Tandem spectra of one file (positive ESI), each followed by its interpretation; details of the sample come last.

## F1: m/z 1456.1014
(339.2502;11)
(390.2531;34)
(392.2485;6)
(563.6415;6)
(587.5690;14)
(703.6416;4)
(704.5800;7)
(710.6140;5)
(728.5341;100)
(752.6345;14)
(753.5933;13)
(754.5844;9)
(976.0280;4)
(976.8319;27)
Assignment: Best ion formula, uncertain: C82H157N2O14P2+. This ion alone may not settle the call. Some main peaks are unassigned, so the spectrum may be mixed. tR 58.1 min.

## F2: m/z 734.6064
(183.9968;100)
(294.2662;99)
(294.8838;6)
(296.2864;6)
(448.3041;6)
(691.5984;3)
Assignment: Best ion formula, uncertain: C41H85NO7P+. This scan alone may not settle the call. Some main peaks are unassigned, so the spectrum may be mixed. tR 58.2 min.

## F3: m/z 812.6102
(183.9887;42)
(627.5962;10)
(628.5997;15)
(629.5976;5) [C39H82O3P+]
(751.7940;13)
(752.6141;100) [C41H87NO8P+ (loss of C3HNa)]
(753.5596;35)
Assignment: A weak lead: PC 36:0, C44H88NO8P, [M+Na]+. tR 58.3 min.

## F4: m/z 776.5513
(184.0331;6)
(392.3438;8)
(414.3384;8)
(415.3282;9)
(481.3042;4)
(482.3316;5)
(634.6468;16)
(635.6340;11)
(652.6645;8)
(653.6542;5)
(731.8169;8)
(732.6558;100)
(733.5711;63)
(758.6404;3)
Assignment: The ion is C45H79NO7P+. This scan alone may not settle the call. Some main peaks are unassigned, so the spectrum may be mixed. tR 58.3 min.

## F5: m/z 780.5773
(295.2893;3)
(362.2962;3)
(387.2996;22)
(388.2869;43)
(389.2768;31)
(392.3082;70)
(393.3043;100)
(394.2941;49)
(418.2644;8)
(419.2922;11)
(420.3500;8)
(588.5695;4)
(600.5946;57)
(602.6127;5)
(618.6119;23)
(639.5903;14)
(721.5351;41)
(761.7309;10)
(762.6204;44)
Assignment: The ion is C45H81NO7P+. What was isolated is the M+2 isotope of that ion. tR 58.4 min.

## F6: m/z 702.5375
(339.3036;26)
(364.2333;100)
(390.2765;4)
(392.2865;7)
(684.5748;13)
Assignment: Best ion formula, uncertain: C39H77NO7P+. This scan alone may not settle the call. tR 58.6 min.

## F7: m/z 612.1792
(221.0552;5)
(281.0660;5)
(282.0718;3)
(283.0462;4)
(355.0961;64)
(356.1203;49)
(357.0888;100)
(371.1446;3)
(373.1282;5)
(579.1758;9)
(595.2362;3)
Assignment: Reads as siloxane background ion. This scan alone may not settle the call. tR 58.7 min.

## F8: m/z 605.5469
(135.0404;7)
(137.0557;6)
(149.0495;5)
(151.0860;6)
(163.0766;4)
(165.1213;6)
(247.2271;18) [C14H31O3+]
(249.2216;7) [C17H29O+]
(265.2512;100) [C18H33O+]
(267.2403;32)
(293.2862;4)
(321.2879;21)
(323.3894;3)
(531.5869;18)
(549.5810;4)
(587.6139;3)
Assignment: Best ion formula, uncertain: C39H73O4+. tR 58.7 min.

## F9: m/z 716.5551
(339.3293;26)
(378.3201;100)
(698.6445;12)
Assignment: The ion is C40H79NO7P+. This scan alone may not settle the call. tR 58.7 min.

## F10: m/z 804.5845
(387.3617;34) [C27H47O+]
(418.3733;100)
(605.6701;40)
(619.6734;3)
(663.6623;8)
(746.6835;8)
(760.6553;7)
(786.6633;12)
Assignment: The ion is C47H83NO7P+. Likely class: Glycerophospholipids. This scan alone may not settle the call. tR 58.7 min.

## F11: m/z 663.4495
(439.2030;13) [C26H32O4P+]
(495.2652;100) [C30H40O4P+]
(551.3276;85) [C34H48O4P+]
(607.3903;26) [C38H56O4P+ (loss of C4H8)]
Assignment: Likely Tris(2,4-di-tert-butylphenyl)phosphate, CC(C)(C)c1ccc(OP(=O)(Oc2ccc(C(C)(C)C)cc2C(C)(C)C)Oc2ccc(C(C)(C)C)cc2C(C)(C)C)c(C(C)(C)C)c1 (C42H63O4P, [M+H]+). Likely class: Organic phosphoric acids and derivatives. tR 58.7 min.
Candidates for C42H63O4P [M+H]+, with the chance of each: 0.82 Tris(2,4-di-tert-butylphenyl)phosphate, CC(C)(C)c1ccc(OP(=O)(Oc2ccc(C(C)(C)C)cc2C(C)(C)C)Oc2ccc(C(C)(C)C)cc2C(C)(C)C)c(C(C)(C)C)c1; 0.18 none of these

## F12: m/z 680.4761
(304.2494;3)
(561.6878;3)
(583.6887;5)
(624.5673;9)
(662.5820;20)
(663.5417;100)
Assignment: Best ion formula, uncertain: C42H67NO4P+. This ion alone may not settle the call. Some main peaks are unassigned, so the spectrum may be mixed. tR 58.8 min.

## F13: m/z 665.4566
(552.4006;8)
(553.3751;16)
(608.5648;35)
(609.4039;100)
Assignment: [M+H]+ of C42H63O4P; best candidate, uncertain: Tris(2,4-di-tert-butylphenyl)phosphate, CC(C)(C)c1ccc(OP(=O)(Oc2ccc(C(C)(C)C)cc2C(C)(C)C)Oc2ccc(C(C)(C)C)cc2C(C)(C)C)c(C(C)(C)C)c1. What was isolated is the M+2 isotope of that ion. tR 58.8 min.

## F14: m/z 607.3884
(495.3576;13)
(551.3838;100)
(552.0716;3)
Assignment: Best ion formula, uncertain: C38H56O4P+. This scan alone may not settle the call. Some main peaks are unassigned, so the spectrum may be mixed. tR 58.8 min.

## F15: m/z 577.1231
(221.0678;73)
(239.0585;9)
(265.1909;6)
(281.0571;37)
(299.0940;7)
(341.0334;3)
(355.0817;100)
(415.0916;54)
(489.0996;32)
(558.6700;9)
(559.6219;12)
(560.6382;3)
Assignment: Reads as siloxane background ion. This scan alone may not settle the call. tR 58.8 min.

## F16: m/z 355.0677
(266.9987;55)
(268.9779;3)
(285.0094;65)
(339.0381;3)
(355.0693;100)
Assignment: Reads as siloxane background ion. tR 58.8 min.

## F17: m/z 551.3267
(327.0779;4) [C18H16O4P+]
(383.1408;28) [C22H24O4P+]
(439.2031;83) [C26H32O4P+]
(440.2071;5)
(495.2655;100) [C30H40O4P+ (loss of C4H8)]
(496.2678;7)
(551.3280;3) [precursor]
Assignment: [M+H]+ of C34H47O4P; best candidate, uncertain: bis(2,4-ditert-butylphenyl) phenyl phosphate, CC(C)(C)c1ccc(OP(=O)(Oc2ccccc2)Oc2ccc(C(C)(C)C)cc2C(C)(C)C)c(C(C)(C)C)c1. Likely class: Organic phosphoric acids and derivatives. tR 58.9 min.
Candidates for C34H47O4P [M+H]+, with the chance of each: 0.55 bis(2,4-ditert-butylphenyl) phenyl phosphate, CC(C)(C)c1ccc(OP(=O)(Oc2ccccc2)Oc2ccc(C(C)(C)C)cc2C(C)(C)C)c(C(C)(C)C)c1; 0.45 none of these

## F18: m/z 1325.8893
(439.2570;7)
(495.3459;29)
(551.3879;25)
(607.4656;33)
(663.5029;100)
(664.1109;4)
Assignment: Best ion formula, uncertain: C84H127O8P2+. This ion alone may not settle the call. Some main peaks are unassigned, so the spectrum may be mixed. tR 58.9 min.

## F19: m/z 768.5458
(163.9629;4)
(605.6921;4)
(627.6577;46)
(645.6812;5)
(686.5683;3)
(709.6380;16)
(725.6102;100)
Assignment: The ion is C41H80NNaO8P+. This scan alone may not settle the call. Some main peaks are unassigned, so the spectrum may be mixed. tR 59.0 min.

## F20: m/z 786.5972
(184.0023;100)
(602.6429;4)
(645.6179;5) [C43H81O3+]
(725.5725;5)
(726.5699;27)
(727.5237;14) [C41H76O8P+ (loss of C3H9N)]
(786.5872;5)
Assignment: Best ion formula, uncertain: C44H85NO8P+. tR 59.0 min.

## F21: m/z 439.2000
(327.0782;36) [C18H16O4P+]
(328.0818;5)
(383.1409;95) [C22H24O4P+ (loss of C4H8)]
(384.1439;17)
(439.2033;100) [precursor]
Assignment: Likely formula C26H31O4P ([M+H]+, ion C26H32O4P+). tR 59.0 min.
Candidates for C26H31O4P [M+H]+, with the chance of each: 0.30 bis(4-tert-butylphenyl) phenyl phosphate, CC(C)(C)c1ccc(OP(=O)(Oc2ccccc2)Oc2ccc(C(C)(C)C)cc2)cc1; 0.12 bis(2-tert-butylphenyl) phenyl phosphate, CC(C)(C)c1ccccc1OP(=O)(Oc1ccccc1)Oc1ccccc1C(C)(C)C; 0.03 (2,4-ditert-butylphenyl) diphenyl phosphate, CC(C)(C)c1ccc(OP(=O)(Oc2ccccc2)Oc2ccccc2)c(C(C)(C)C)c1; 0.55 none of these

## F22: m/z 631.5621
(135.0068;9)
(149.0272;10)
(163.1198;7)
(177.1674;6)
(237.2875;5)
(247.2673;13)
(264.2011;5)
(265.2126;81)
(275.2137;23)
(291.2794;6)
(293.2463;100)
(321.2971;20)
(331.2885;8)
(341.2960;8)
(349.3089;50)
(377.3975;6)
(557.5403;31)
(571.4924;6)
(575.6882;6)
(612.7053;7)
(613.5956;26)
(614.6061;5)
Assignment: Best ion formula, uncertain: C41H75O4+. This scan alone may not settle the call. tR 59.2 min.

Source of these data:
Species: Homo sapiens
Mass spectrometer: LTQ Orbitrap Velos
Treatment: icMERS-CoV infection
Material: Calu-3 2B4 cells
Method: lipidomics, positive mode
Time: 0 hours
Project: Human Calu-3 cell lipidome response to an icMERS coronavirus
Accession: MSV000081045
